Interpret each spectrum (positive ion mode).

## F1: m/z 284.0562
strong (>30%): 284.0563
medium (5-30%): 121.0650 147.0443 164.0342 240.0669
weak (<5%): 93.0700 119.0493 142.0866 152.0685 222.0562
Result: Best ion formula, uncertain: C10H15NNaO5S+. This ion alone may not settle the call. RT = 9.5 min.
Fragment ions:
- 93.0700 C7H9+ (loss of C3H6NNaO5S)
- 119.0493 C8H7O+ (loss of C2H8NNaO4S)
- 121.0650 C8H9O+ (loss of C2H6NNaO4S)
- 142.0866 C7H12NO2+ (loss of C3H3NaO3S)
- 147.0443 C9H7O2+ (loss of CH8NNaO3S)
- 152.0685 C6H11NNaO2+ (loss of C4H4O3S)
- 164.0342 C8H6NO3+ (loss of C2H9NaO2S)
- 222.0562 C9H13NNaO2S+ (loss of CH2O3)
- 240.0669 C9H15NNaO3S+ (loss of CO2)
- 284.0563 C10H15NNaO5S+ (precursor)

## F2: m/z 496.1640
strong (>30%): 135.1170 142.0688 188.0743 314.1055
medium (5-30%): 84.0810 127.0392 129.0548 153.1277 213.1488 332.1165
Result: Tentative formulas, best first: C23H30NO9S+ (94% of fragment height). Assuming C23H30NO9S+: main product ions: 332.1165 C14H22NO6S+, 314.1055 C14H20NO5S+, 213.1488 C12H21O3+, 188.0743 C8H14NO2S+, 153.1277 C10H17O+, 135.1170 C10H15+, 129.0548 C6H9O3+, 127.0392 C6H7O3+. RT = 9.6 min

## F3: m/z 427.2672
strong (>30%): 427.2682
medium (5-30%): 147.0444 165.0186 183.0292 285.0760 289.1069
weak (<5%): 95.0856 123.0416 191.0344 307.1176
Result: By mass alone: 95.0856 C7H11+. RT = 9.8 min

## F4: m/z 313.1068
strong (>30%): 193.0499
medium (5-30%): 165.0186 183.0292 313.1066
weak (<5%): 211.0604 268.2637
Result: C18H17O5+; most likely C18H16O5 as [M+H]+. No structure assigned. RT = 9.9 min.
Fragment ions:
- 165.0186 C8H5O4+ (loss of C10H12O)
- 183.0292 C8H7O5+ (loss of C10H10)
- 193.0499 C10H9O4+ (loss of C8H8O)
- 313.1066 C18H17O5+ (precursor)
Structure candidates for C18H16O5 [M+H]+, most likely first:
- C=CCc1c(O)cc(O)c2c1OC(c1ccc(O)cc1)CC2=O (0.08)
- C=CCc1c(O)cc(O)c(C(=O)C=Cc2ccc(O)cc2)c1O (0.08)
- C=CCc1c(O)cc2c(c1O)C(=O)CC(c1ccc(O)cc1)O2 (0.08)
- none of these (0.76)

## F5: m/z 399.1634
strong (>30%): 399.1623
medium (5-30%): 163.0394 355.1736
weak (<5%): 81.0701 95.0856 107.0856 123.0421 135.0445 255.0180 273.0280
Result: Tentative formulas, best first: C17H28NaO9+ (86% of fragment height). Mass differences fit CO2 to 355.1736. By mass alone: 107.0856 C8H11+, 95.0856 C7H11+, 81.0701 C6H9+. RT = 10.4 min

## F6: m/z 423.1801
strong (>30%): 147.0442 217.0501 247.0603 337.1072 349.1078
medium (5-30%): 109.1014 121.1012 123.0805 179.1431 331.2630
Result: C25H27O6+; most likely C25H26O6 as [M+H]+. No structure assigned. RT = 11.5 min.
Fragment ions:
- 109.1014 C8H13+
- 121.1012 C9H13+
- 123.0805 C8H11O+
- 147.0442 C9H7O2+
- 179.1431 C12H19O+
- 217.0501 C12H9O4+
- 247.0603 C13H11O5+ (loss of C12H16O)
- 337.1072 C20H17O5+ (loss of C5H10O)
- 349.1078 C21H17O5+ (loss of C4H10O)
Structure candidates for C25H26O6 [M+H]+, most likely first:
- Lupinenol, CC(C)=CCc1c(O)c2c(c3cc(C(C)(C)O)oc13)OC(c1ccc(O)cc1)CC2=O (0.15)
- CC(C)=CCc1c2c(c(O)c3c1OC(c1ccc(O)cc1)CC3=O)C=CC(C)(CO)O2 (0.05)
- CC(C)=CCc1c2c(c(O)c3c1OC1(C)COC3C1)C(=O)CC(c1ccc(O)cc1)O2 (0.04)
- none of these (0.76)

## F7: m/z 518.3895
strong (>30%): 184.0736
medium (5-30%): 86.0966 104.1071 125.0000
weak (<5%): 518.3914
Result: By mass alone: 104.1071 C5H14NO+, 86.0966 C5H12N+. RT = 11.5 min

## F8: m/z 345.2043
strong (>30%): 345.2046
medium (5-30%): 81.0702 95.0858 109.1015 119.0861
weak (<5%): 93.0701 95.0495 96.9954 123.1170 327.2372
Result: C19H30NaO4+; most likely C19H30O4 as [M+Na]+. No structure assigned. RT = 11.8 min.
Fragment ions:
- 81.0702 C6H9+
- 93.0701 C7H9+
- 95.0495 C6H7O+
- 95.0858 C7H11+
- 109.1015 C8H13+
- 119.0861 C9H11+
- 123.1170 C9H15+
- 345.2046 C19H30NaO4+ (precursor)

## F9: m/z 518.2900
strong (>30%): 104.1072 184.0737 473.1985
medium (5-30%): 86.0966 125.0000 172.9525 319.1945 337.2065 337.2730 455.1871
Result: By mass alone: 104.1072 C5H14NO+, 86.0966 C5H12N+. Commonly read as 104.1072 (choline), though other structures fit. RT = 12.0 min

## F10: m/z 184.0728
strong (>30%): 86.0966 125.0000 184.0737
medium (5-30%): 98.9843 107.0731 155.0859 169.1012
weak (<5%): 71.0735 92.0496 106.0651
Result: Composition C5H15NO4P+; not identified further. RT = 12.1 min.
Fragment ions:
- 86.0966 C5H12N+ (loss of H3PO4)
- 98.9843 H4O4P+ (loss of C5H11N)
- 125.0000 C2H6O4P+ (loss of C3H9N)
- 184.0737 C5H15NO4P+ (precursor)
Structure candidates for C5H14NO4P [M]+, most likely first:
- Phosphocholine, C[N+](C)(C)CCOP(=O)([O-])O (0.47)
- none of these (0.53)

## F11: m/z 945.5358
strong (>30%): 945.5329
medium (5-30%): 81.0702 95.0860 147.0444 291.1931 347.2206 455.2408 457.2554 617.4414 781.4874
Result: By mass alone: 95.0860 C7H11+, 81.0702 C6H9+. RT = 13.3 min

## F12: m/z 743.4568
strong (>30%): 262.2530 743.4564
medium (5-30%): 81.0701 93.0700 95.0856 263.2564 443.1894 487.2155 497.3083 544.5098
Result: By mass alone: 95.0856 C7H11+, 93.0700 C7H9+, 81.0701 C6H9+. RT = 13.4 min

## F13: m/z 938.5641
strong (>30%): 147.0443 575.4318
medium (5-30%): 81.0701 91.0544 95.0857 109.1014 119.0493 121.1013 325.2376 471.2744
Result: By mass alone: 121.1013 C9H13+, 109.1014 C8H13+, 95.0857 C7H11+, 91.0544 C7H7+, 81.0701 C6H9+. RT = 13.5 min

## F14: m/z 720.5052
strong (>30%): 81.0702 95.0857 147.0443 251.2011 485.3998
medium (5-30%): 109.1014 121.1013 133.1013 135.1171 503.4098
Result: Best ion formula, uncertain: C41H70NO9+. RT = 13.6 min.
Fragment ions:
- 81.0702 C6H9+
- 95.0857 C7H11+
- 109.1014 C8H13+
- 121.1013 C9H13+
- 133.1013 C10H13+
- 135.1171 C10H15+
- 147.0443 C9H7O2+
- 251.2011 C16H27O2+
- 485.3998 C32H53O3+
- 503.4098 C32H55O4+

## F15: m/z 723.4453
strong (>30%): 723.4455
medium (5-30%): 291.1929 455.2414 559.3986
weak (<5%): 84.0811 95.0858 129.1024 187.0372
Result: By mass alone: 129.1024 C6H13N2O+, 95.0858 C7H11+, 84.0811 C5H10N+. RT = 13.6 min

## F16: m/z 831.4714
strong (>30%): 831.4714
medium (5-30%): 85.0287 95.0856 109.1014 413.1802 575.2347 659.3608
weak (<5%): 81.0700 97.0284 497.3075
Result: By mass alone: 109.1014 C8H13+, 97.0284 C5H5O2+, 95.0856 C7H11+, 85.0287 C4H5O2+, 81.0700 C6H9+. RT = 13.7 min

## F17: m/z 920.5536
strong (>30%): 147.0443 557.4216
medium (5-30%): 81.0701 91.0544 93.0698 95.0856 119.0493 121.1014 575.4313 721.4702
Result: By mass alone: 121.1014 C9H13+, 95.0856 C7H11+, 93.0698 C7H9+, 91.0544 C7H7+, 81.0701 C6H9+. RT = 14.0 min

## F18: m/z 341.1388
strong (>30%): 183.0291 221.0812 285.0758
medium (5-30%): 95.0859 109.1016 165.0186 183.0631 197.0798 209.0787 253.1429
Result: [M+H]+ of C20H20O5; a weak lead is 8-Prenylnaringenin, CC(C)=CCc1c(O)cc(O)c2c1OC(c1ccc(O)cc1)CC2=O or something close to it. RT = 14.1 min.
Fragment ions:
- 95.0859 C7H11+
- 109.1016 C8H13+
- 165.0186 C8H5O4+ (loss of C12H16O)
- 183.0291 C8H7O5+ (loss of C12H14)
- 221.0812 C12H13O4+ (loss of C8H8O)
- 285.0758 C16H13O5+ (loss of C4H8)
Structure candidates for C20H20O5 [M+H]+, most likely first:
- 6-Prenylnaringenin, CC(C)=CCc1c(O)cc2c(c1O)C(=O)CC(c1ccc(O)cc1)O2 (0.22)
- 8-Prenylnaringenin, CC(C)=CCc1c(O)cc(O)c2c1OC(c1ccc(O)cc1)CC2=O (0.19)
- none of these (0.59)

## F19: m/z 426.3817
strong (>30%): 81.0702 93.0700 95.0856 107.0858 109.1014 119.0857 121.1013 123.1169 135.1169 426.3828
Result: By mass alone: 135.1169 C10H15+, 123.1169 C9H15+, 121.1013 C9H13+, 119.0857 C9H11+, 109.1014 C8H13+, 107.0858 C8H11+, 95.0856 C7H11+, 93.0700 C7H9+, 81.0702 C6H9+. RT = 14.2 min

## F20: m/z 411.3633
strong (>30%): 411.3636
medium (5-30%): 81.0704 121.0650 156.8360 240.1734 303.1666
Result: Best ion formula, uncertain: C29H47O+. A better scan would help confirm this. RT = 15.3 min.
Fragment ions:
- 81.0704 C6H9+
- 121.0650 C8H9O+
- 411.3636 C29H47O+ (precursor)
Structure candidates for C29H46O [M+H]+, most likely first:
- stigmast-1,4-dien-3-one, CCC(CCC(C)C1CCC2C3CCC4=CC(=O)C=CC4(C)C3CCC12C)C(C)C (0.21)
- Stigmasta-3,5-dien-7-one, CCC(CCC(C)C1CCC2C3C(=O)C=C4C=CCCC4(C)C3CCC12C)C(C)C (0.12)
- CCC(CCC(C)C1CCC2C3CC(=O)C4=CC=CCC4(C)C3CCC12C)C(C)C (0.04)
- 5DFB5B8A-B23B-476A-A16D-E3081D5A7195, CCC(CCC(C)C1CCC2C3CCC4=CC=CC(=O)C4(C)C3CCC12C)C(C)C (0.03)
- none of these (0.60)

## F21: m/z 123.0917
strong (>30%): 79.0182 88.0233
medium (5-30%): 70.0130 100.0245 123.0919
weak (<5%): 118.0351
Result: Best ion formula, uncertain: C7H11N2+. This spectrum alone may not be enough to confirm it. Some main peaks are unassigned, so the spectrum may be mixed. RT = 15.5 min

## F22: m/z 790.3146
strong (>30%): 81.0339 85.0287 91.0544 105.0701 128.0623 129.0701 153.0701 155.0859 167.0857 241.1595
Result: By mass alone: 155.0859 C12H11+, 129.0701 C10H9+, 105.0701 C8H9+, 91.0544 C7H7+, 85.0287 C4H5O2+, 81.0339 C5H5O+. Commonly read as 91.0544 (benzyl or tropylium), though other structures fit. RT = 15.6 min

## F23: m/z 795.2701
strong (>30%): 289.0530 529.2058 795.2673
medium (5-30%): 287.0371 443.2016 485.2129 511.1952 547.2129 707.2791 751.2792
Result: Best ion formula, uncertain: C35H48NaO19+. RT = 15.6 min.
Fragment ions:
- 287.0371 C9H12NaO9+
- 289.0530 C9H14NaO9+
- 707.2791 C31H47O18+ (loss of C4HNaO)
- 751.2792 C34H48NaO17+ (loss of CO2)
- 795.2673 C35H48NaO19+ (precursor)

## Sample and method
Source given for the study: Solanum lycopersicum
Acquired on: Q Exactive
Extract: methanol-water (1:1)
Method: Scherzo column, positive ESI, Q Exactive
Data set: Tomato Endophyte Positive Mode
Keywords: Tomato, Endophyte
Accession: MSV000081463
